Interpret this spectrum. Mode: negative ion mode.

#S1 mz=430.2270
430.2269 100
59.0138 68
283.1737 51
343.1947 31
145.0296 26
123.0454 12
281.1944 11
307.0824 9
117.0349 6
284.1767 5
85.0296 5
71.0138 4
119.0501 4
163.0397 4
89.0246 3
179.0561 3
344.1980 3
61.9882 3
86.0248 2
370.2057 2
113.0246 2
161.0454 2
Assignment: Formula candidates: C21H36NO6S- 0.82. If right, neutral C21H37NO6S, [M-H]-. Assuming C21H36NO6S-: fragments: 343.1947 C18H31O4S-, 283.1737 C16H27O2S-, 281.1944 C17H29OS-, 179.0561 C6H11O6-, 163.0397 C9H7O3-, 145.0296 C9H5O2-, 123.0454 C7H7O2-, 119.0501 C8H7O-, 117.0349 C8H5O-, 89.0246 C3H5O3-, 85.0296 C4H5O2-, 71.0138 C3H3O2-, 59.0138 C2H3O2-. Energy setting: 27.5.

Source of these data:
Organism listed for the study: Zanthoxylum armatum
Instrument: Q Exactive
Title: Reference metabolome of Zanthoxylum armatum, several tissues, redundant spectra removed
